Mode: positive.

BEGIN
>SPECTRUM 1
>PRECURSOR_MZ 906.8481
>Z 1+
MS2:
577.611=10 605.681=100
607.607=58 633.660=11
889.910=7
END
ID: Ion formula probably C57H112NO6+. This scan alone may not settle the call. Confidence 0.78. RT 1778 s.

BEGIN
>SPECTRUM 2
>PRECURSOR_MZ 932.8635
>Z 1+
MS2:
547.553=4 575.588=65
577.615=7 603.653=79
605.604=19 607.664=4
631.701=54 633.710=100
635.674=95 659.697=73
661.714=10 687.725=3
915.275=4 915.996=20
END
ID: Composition C59H114NO6+; not identified further. This scan alone may not settle the call. RT 1779 s.

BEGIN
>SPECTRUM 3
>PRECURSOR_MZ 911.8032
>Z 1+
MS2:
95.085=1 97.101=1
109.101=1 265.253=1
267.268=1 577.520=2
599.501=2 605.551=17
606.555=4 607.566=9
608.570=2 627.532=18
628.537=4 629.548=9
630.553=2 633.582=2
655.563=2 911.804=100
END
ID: C57H108NaO6+; most likely C57H108O6 as [M+Na]+. No structure assigned. Class: Glycerolipids. Confidence 0.87. RT 1779 s.
Peak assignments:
- 911.804 = C57H108NaO6+ (precursor)
- 655.563 = C41H76NaO4+
- 633.582 = C41H77O4+
- 627.532 = C39H72NaO4+
- 607.566 = C39H75O4+
- 605.551 = C39H73O4+
- 599.501 = C37H68NaO4+
- 577.520 = C37H69O4+
- 267.268 = C18H35O+
- 265.253 = C18H33O+
- 109.101 = C8H13+
- 97.101 = C7H13+
- 95.085 = C7H11+

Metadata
MS platform: LTQ Velos ETD
Preparation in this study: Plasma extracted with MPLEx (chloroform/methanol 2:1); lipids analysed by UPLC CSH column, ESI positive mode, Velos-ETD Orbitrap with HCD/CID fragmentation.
Method: LC-MS/MS lipidomics, positive mode
Run type: pooled QC
Dataset: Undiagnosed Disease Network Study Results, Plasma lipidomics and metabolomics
